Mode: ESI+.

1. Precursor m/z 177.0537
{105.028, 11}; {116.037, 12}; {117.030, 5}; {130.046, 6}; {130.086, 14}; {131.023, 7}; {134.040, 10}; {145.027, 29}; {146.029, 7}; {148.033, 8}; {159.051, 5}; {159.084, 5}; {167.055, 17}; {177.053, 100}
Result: Composition C10H9O3+; not identified further. A better scan would help confirm this. RT = 0.3 min

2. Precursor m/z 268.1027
{89.060, 8} [C4H9O2+]; {92.041, 8}; {105.032, 5}; {136.060, 100}; {137.061, 18}; {144.102, 6} [C7H14NO2+]; {146.056, 7} [C4H8N3O3+]; {154.949, 6}; {172.951, 11}; {185.979, 5}; {199.040, 7}; {223.023, 7}; {231.091, 6}; {268.107, 26}
Result: Ion C10H14N5O4+, likely [M+H]+ of C10H13N5O4; structure open. A better scan would help confirm this. Estimated probability 0.84. RT = 0.3 min.
Ranked candidates for C10H13N5O4 [M+H]+: Adenosine, Nc1ncnc2c1ncn2C1OC(CO)C(O)C1O 0.19; other 0.81

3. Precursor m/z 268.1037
{102.055, 9} [C4H8NO2+]; {117.047, 7}; {122.072, 9} [C6H8N3+]; {136.060, 100}; {145.052, 21}; {150.060, 9}; {154.941, 8}; {157.018, 6}; {161.007, 9}; {166.026, 6}; {193.033, 10} [C7H5N4O3+ (C3H9NO lost)]; {215.053, 6}; {233.086, 7}; {268.106, 38}
Result: Ion C10H14N5O4+, likely [M+H]+ of C10H13N5O4; structure open. A better scan would help confirm this. Estimated probability 0.84. RT = 0.4 min.
Ranked candidates for C10H13N5O4 [M+H]+: Adenosine, Nc1ncnc2c1ncn2C1OC(CO)C(O)C1O 0.19; other 0.81

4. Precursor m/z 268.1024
{107.069, 9} [C4H11O3+]; {116.067, 5}; {119.031, 9}; {135.075, 5}; {136.061, 100} [C5H6N5+]; {136.103, 7}; {136.931, 7}; {141.125, 5}; {177.063, 7}; {188.045, 8} [C9H6N3O2+ (CH8N2O2 lost)]; {190.954, 5}; {195.001, 11}; {251.157, 6}; {268.102, 26} [C10H14N5O4+ (precursor)]
Result: Tentatively Adenosine, Nc1ncnc2c1ncn2C1OC(CO)C(O)C1O or a related isomer (C10H13N5O4, [M+H]+). A better scan would help confirm this. Estimated probability 0.62. RT = 0.4 min.
Ranked candidates for C10H13N5O4 [M+H]+: Adenosine, Nc1ncnc2c1ncn2C1OC(CO)C(O)C1O 0.42; 5-[(6-aminopurin-9-yl)methyl]oxolane-2,3,4-triol, Nc1ncnc2c1ncn2CC1OC(O)C(O)C1O 0.03; other 0.55

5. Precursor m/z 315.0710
{101.027, 16}; {104.069, 11}; {105.032, 100} [C7H5O+]; {106.035, 6}; {118.920, 10}; {121.067, 23}; {124.047, 6}; {161.058, 11}; {163.070, 8}; {165.037, 8}; {215.029, 9}; {237.994, 8}; {239.160, 10}; {297.052, 6}
Result: Best ion formula, uncertain: C14H11N4O5+. A better scan would help confirm this. Estimated probability 0.78. RT = 0.5 min

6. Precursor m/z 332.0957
{101.024, 10} [C4H5O3+]; {105.033, 100} [C7H5O+]; {110.979, 13}; {123.042, 15}; {133.086, 9} [C6H13O3+]; {149.051, 15}; {151.097, 9}; {165.038, 14} [C5H9O6+]; {167.075, 14}; {200.855, 8}; {258.974, 14}; {278.992, 11}; {279.066, 9}; {297.058, 33} [C13H13O8+ (H2O + NH3 lost)]
Result: Ion C13H18NO9+, likely [M+NH4]+ of C13H14O9; structure open. A better scan would help confirm this. Estimated probability 0.92. RT = 0.5 min.
Ranked candidates for C13H14O9 [M+NH4]+: 2-benzoyloxy-3,4,5-trihydroxyhexanedioic acid, O=C(OC(C(=O)O)C(O)C(O)C(O)C(=O)O)c1ccccc1 0.45; O=C(OC(C(O)C(=O)O)C(O)C(O)C(=O)O)c1ccccc1 (in silico) 0.04; other 0.51

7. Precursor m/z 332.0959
{101.018, 8}; {105.033, 100} [C7H5O+]; {117.074, 7}; {123.045, 12} [C7H7O2+]; {129.015, 9}; {130.050, 8}; {147.022, 17}; {149.058, 19} [C9H9O2+]; {193.035, 12}; {226.991, 9}; {229.049, 8}; {251.054, 17} [C12H11O6+ (CH7NO3 lost)]; {297.057, 28} [C13H13O8+ (H2O + NH3 lost)]; {298.055, 10} [C12H12NO8+ (CH6O lost)]
Result: Ion C13H18NO9+, likely [M+NH4]+ of C13H14O9; structure open. A better scan would help confirm this. Estimated probability 0.93. RT = 0.5 min.
Ranked candidates for C13H14O9 [M+NH4]+: 2-benzoyloxy-3,4,5-trihydroxyhexanedioic acid, O=C(OC(C(=O)O)C(O)C(O)C(O)C(=O)O)c1ccccc1 0.45; O=C(OC(C(O)C(=O)O)C(O)C(O)C(=O)O)c1ccccc1 (in silico) 0.04; other 0.51

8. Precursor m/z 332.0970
{105.033, 100} [C7H5O+]; {123.018, 11}; {123.043, 31} [C7H7O2+]; {129.017, 18} [C5H5O4+]; {144.103, 12}; {149.057, 27}; {150.060, 18}; {165.075, 17} [C6H13O5+]; {190.953, 12}; {193.030, 12}; {211.024, 13} [C9H7O6+]; {219.981, 14}; {257.965, 13}; {297.065, 54}
Result: Ion C13H18NO9+, likely [M+NH4]+ of C13H14O9; structure open. A better scan would help confirm this. Estimated probability 0.93. RT = 0.6 min.
Ranked candidates for C13H14O9 [M+NH4]+: 2-benzoyloxy-3,4,5-trihydroxyhexanedioic acid, O=C(OC(C(=O)O)C(O)C(O)C(O)C(=O)O)c1ccccc1 0.45; O=C(OC(C(O)C(=O)O)C(O)C(O)C(=O)O)c1ccccc1 (in silico) 0.04; other 0.51

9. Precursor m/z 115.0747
{75.029, 14}; {79.054, 15} [C6H7+ (2 H2O lost)]; {93.037, 7}; {97.065, 31} [C6H9O+ (H2O lost)]; {98.863, 3}; {115.074, 100} [C6H11O2+ (precursor)]
Result: Ion C6H11O2+, likely [M+H]+ of C6H10O2; structure open. Estimated probability 0.80. RT = 0.6 min.
Ranked candidates for C6H10O2 [M+H]+: Caprolactone, O=C1CCCCCO1 0.16; 2-hydroxycyclohexan-1-one, O=C1CCCCC1O 0.07; 5-Hexanolide, CC1CCCC(=O)O1 0.05; 4-hydroxycyclohexan-1-one, O=C1CCC(O)CC1 0.03; Adipaldehyde, O=CCCCCC=O 0.03; other 0.66

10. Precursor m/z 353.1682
{116.067, 7}; {148.078, 28}; {160.075, 91} [C10H10NO+]; {161.076, 10}; {163.078, 6}; {169.923, 9}; {192.121, 8} [C8H18NO4+]; {218.893, 8}; {250.995, 8}; {286.007, 10}; {310.127, 7} [C15H20NO6+ (C2H5N lost)]; {322.132, 10}; {335.110, 7}; {353.168, 100} [C17H25N2O6+ (precursor)]
Result: Tentatively CNCCc1c[nH]c2ccc(OC3OC(CO)C(O)C(O)C3O)cc12 or a related isomer (C17H24N2O6, [M+H]+). A better scan would help confirm this. Estimated probability 0.55. RT = 0.6 min.
Ranked candidates for C17H24N2O6 [M+H]+: CNCCc1c[nH]c2ccc(OC3OC(CO)C(O)C(O)C3O)cc12 0.55; other 0.45

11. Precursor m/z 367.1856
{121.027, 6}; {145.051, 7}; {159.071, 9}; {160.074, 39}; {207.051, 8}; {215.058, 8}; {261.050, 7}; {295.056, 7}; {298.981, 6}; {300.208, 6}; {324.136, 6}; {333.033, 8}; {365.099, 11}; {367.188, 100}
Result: Composition C18H27N2O6+; not identified further. A better scan would help confirm this. RT = 0.7 min

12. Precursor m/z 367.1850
{85.061, 4}; {122.057, 5}; {130.068, 4}; {141.056, 4}; {160.076, 21} [C10H10NO+]; {177.061, 5}; {203.050, 5}; {205.133, 7} [C12H17N2O+]; {249.062, 4}; {322.124, 17} [C16H20NO6+ (C2H7N lost)]; {349.084, 4}; {365.074, 4}; {365.107, 6}; {367.183, 100} [C18H27N2O6+ (precursor)]
Result: Ion C18H27N2O6+, likely [M+H]+ of C18H26N2O6; structure open. A better scan would help confirm this. Estimated probability 0.93. RT = 0.7 min.
Ranked candidates for C18H26N2O6 [M+H]+: CN(C)CCc1c[nH]c2ccc(OC3OC(CO)C(O)C(O)C3O)cc12 0.48; CN(C)CCc1c[nH]c2cc(OC3OC(CO)C(O)C(O)C3O)ccc12 0.17; other 0.35

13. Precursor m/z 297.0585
{99.075, 4}; {105.033, 100} [C7H5O+]; {106.033, 4}; {113.012, 8}; {177.056, 14} [C10H9O3+]; {195.100, 9}; {297.055, 6}
Result: Ion C13H13O8+, likely [M+H]+ of C13H12O8; structure open. Estimated probability 0.77. RT = 0.9 min.
Ranked candidates: 2-(2-benzoyloxy-2-oxoethyl)-2-hydroxybutanedioic acid, O=C(O)CC(O)(CC(=O)OC(=O)c1ccccc1)C(=O)O as [M+H]+ 0.10; 2-benzoyloxypropane-1,2,3-tricarboxylic acid, O=C(O)CC(CC(=O)O)(OC(=O)c1ccccc1)C(=O)O as [M+H]+ 0.07; 2-benzoyloxy-3,4,5-trihydroxyhexanedioic acid, O=C(OC(C(=O)O)C(O)C(O)C(O)C(=O)O)c1ccccc1 as [M+H-H2O]+ 0.03; other 0.80

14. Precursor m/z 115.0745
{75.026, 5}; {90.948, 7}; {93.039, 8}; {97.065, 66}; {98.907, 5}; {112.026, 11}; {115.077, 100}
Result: Formula candidates: C6H11O2+, score 0.79. Top candidate: [M+H]+ of C6H10O2. RT = 0.9 min

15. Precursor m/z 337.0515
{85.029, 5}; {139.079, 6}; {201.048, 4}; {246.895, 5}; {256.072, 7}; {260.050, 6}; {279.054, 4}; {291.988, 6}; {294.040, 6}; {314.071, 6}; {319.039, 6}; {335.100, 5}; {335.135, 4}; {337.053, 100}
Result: Composition C13H14NaO9+; not identified further. Another ion of the same compound would help confirm this. RT = 0.9 min

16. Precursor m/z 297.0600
{105.032, 100} [C7H5O+]; {106.040, 17}; {120.081, 7}; {201.006, 11}; {211.014, 7}; {230.990, 6}; {251.052, 6}; {252.058, 9}; {279.194, 9}; {280.049, 8}; {297.059, 7} [C13H13O8+ (precursor)]
Result: Ion C13H13O8+, likely [M+H]+ of C13H12O8; structure open. A better scan would help confirm this. Estimated probability 0.72. RT = 0.9 min.
Ranked candidates for C13H12O8 [M+H]+: 2-(2-benzoyloxy-2-oxoethyl)-2-hydroxybutanedioic acid, O=C(O)CC(O)(CC(=O)OC(=O)c1ccccc1)C(=O)O 0.08; 2-benzoyloxypropane-1,2,3-tricarboxylic acid, O=C(O)CC(CC(=O)O)(OC(=O)c1ccccc1)C(=O)O 0.05; other 0.87

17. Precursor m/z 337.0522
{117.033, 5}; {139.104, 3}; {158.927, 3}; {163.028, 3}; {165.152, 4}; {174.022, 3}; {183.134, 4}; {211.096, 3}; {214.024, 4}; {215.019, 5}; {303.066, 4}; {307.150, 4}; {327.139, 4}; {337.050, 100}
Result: Composition C13H14NaO9+; not identified further. Another ion of the same compound would help confirm this. RT = 1.0 min

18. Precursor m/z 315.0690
{105.033, 100} [C7H5O+]; {106.036, 7}; {123.042, 21} [C7H7O2+]; {147.028, 6} [C5H7O5+]; {149.051, 5}; {165.035, 5}; {194.081, 7}; {195.034, 4}; {223.142, 4}; {251.069, 8}; {271.968, 7}; {297.065, 11}; {298.065, 6}; {315.067, 14} [C13H15O9+ (precursor)]
Result: Best ion formula, uncertain: C13H15O9+. Another ion of the same compound would help confirm this. Estimated probability 0.76. RT = 1.0 min

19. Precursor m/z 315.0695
{83.013, 14} [C4H3O2+]; {105.032, 100} [C7H5O+]; {106.034, 14}; {111.006, 9} [C5H3O3+]; {123.045, 17} [C7H7O2+]; {130.026, 8}; {147.030, 19}; {191.105, 8}; {193.038, 7}; {233.025, 8}; {241.036, 7} [C10H9O7+ (C3H6O2 lost)]; {241.140, 8}; {251.064, 9}; {291.910, 11}
Result: [M+H]+ of C13H14O9; best candidate, uncertain: 2-benzoyloxy-3,4,5-trihydroxyhexanedioic acid, O=C(OC(C(=O)O)C(O)C(O)C(O)C(=O)O)c1ccccc1. A better scan would help confirm this. Estimated probability 0.59. RT = 1.0 min.
Ranked candidates for C13H14O9 [M+H]+: 2-benzoyloxy-3,4,5-trihydroxyhexanedioic acid, O=C(OC(C(=O)O)C(O)C(O)C(O)C(=O)O)c1ccccc1 0.59; other 0.41

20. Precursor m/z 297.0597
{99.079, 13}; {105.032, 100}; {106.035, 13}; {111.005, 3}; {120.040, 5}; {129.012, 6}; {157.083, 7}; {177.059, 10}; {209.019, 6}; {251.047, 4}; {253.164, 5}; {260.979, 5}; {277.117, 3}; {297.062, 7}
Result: Formula candidates: C13H12F2N2O2P+, score 0.53; C10H13F3N2O3P+, score 0.11. Top candidate: [M+H]+ of C13H11F2N2O2P. RT = 1.0 min

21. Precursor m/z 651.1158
{99.081, 7} [C6H11O+]; {136.060, 9}; {299.104, 6}; {337.053, 100}; {338.051, 10}; {339.067, 6}; {355.067, 7} [C15H15O10+]; {359.050, 8} [C19H12NaO6+]; {372.012, 7}; {375.027, 10}; {491.576, 7}; {492.094, 12}; {541.020, 15}; {599.127, 7} [C25H27O17+ (CHNaO lost)]
Result: Best ion formula, uncertain: C26H28NaO18+. Estimated probability 0.60. RT = 1.0 min

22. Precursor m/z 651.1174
{191.058, 13}; {231.051, 12} [C9H11O7+]; {264.018, 13}; {316.072, 14}; {326.019, 14}; {332.103, 12}; {334.090, 12}; {337.053, 100}; {338.056, 26}; {339.059, 15}; {359.082, 19} [C11H19O13+]; {402.972, 14} [C11H8NaO15+]; {446.893, 13}; {621.570, 12}
Result: Best ion formula, uncertain: C26H28NaO18+. Estimated probability 0.51. RT = 1.1 min

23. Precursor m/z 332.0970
{101.022, 7} [C4H5O3+]; {105.033, 100} [C7H5O+]; {106.034, 5}; {123.043, 8} [C7H7O2+]; {155.033, 8} [C7H7O4+]; {165.038, 5} [C5H9O6+]; {169.047, 6}; {202.976, 5}; {205.038, 5}; {261.052, 5}; {261.156, 5}; {279.052, 12}; {297.010, 5}; {297.056, 15}
Result: Ion C13H18NO9+, likely [M+NH4]+ of C13H14O9; structure open. A better scan would help confirm this. Estimated probability 0.93. RT = 1.1 min.
Ranked candidates for C13H14O9 [M+NH4]+: 2-benzoyloxy-3,4,5-trihydroxyhexanedioic acid, O=C(OC(C(=O)O)C(O)C(O)C(O)C(=O)O)c1ccccc1 0.45; O=C(OC(C(O)C(=O)O)C(O)C(O)C(=O)O)c1ccccc1 (in silico) 0.04; other 0.51

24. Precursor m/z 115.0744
{79.055, 6} [C6H7+ (2 H2O lost)]; {91.936, 3}; {96.971, 3}; {97.066, 49} [C6H9O+ (H2O lost)]; {115.075, 100} [C6H11O2+ (precursor)]
Result: Ion C6H11O2+, likely [M+H]+ of C6H10O2; structure open. Estimated probability 0.86. RT = 1.1 min.
Ranked candidates for C6H10O2 [M+H]+: Gamma-Caprolactone, CCC1CCC(=O)O1 0.34; other 0.66

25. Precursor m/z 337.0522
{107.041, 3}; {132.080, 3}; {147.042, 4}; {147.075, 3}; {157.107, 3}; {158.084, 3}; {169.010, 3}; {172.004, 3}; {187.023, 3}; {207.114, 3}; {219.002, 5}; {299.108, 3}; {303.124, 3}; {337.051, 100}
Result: Composition C13H14NaO9+; not identified further. Another ion of the same compound would help confirm this. RT = 1.1 min

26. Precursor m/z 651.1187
{83.048, 4}; {84.053, 4}; {105.034, 10} [C7H5O+]; {145.056, 4}; {151.040, 4} [C8H7O3+]; {177.050, 4} [C8H10NaO3+]; {260.983, 4}; {280.048, 3}; {337.052, 100}; {338.059, 24}; {339.067, 14}; {351.162, 4}; {360.835, 3}; {363.126, 3}
Result: Best ion formula, uncertain: C26H28NaO18+. A better scan would help confirm this. Estimated probability 0.78. RT = 1.1 min

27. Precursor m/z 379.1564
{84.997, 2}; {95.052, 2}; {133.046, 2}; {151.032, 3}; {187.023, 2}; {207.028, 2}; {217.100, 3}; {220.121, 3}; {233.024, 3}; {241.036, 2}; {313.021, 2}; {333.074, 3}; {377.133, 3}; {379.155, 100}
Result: Composition C14H28NaO10+; not identified further. Another ion of the same compound would help confirm this. RT = 1.2 min

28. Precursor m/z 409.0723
{125.052, 14}; {145.026, 38} [C7H6NaO2+]; {177.052, 48} [C8H10NaO3+]; {178.059, 19}; {187.021, 12}; {199.037, 28}; {221.017, 13}; {233.028, 51}; {249.026, 14}; {273.087, 13}; {343.012, 12}; {378.181, 20}; {407.144, 20}; {409.074, 100} [C16H18NaO11+ (precursor)]
Result: Likely O-Feruloylgalactaric acid, COc1cc(C=CC(=O)OC(C(=O)O)C(O)C(O)C(O)C(=O)O)ccc1O (C16H18O11, [M+Na]+). Class: Organooxygen compounds. A better scan would help confirm this. Estimated probability 0.79. RT = 1.2 min.
Ranked candidates for C16H18O11 [M+Na]+: O-Feruloylgalactaric acid, COc1cc(C=CC(=O)OC(C(=O)O)C(O)C(O)C(O)C(=O)O)ccc1O 0.79; other 0.21

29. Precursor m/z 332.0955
{79.052, 5} [C6H7+]; {83.014, 5}; {85.030, 4}; {101.022, 11} [C4H5O3+]; {105.032, 100} [C7H5O+]; {123.042, 17}; {151.112, 6} [C10H15O+]; {191.104, 6} [C12H15O2+]; {201.054, 5} [C12H9O3+]; {251.048, 6}; {279.043, 4}; {279.071, 5} [C10H15O9+ (C3H3N lost)]; {297.055, 25}; {298.058, 16}
Result: Ion C13H18NO9+, likely [M+NH4]+ of C13H14O9; structure open. A better scan would help confirm this. Estimated probability 0.91. RT = 1.2 min.
Ranked candidates for C13H14O9 [M+NH4]+: 2-benzoyloxy-3,4,5-trihydroxyhexanedioic acid, O=C(OC(C(=O)O)C(O)C(O)C(O)C(=O)O)c1ccccc1 0.45; O=C(OC(C(O)C(=O)O)C(O)C(O)C(=O)O)c1ccccc1 (in silico) 0.04; other 0.51

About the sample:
Source: Citrus sinensis
Mass spectrometer: maXis 4G
This injection: material: leaf; extract: ethanol (100%)
Dataset: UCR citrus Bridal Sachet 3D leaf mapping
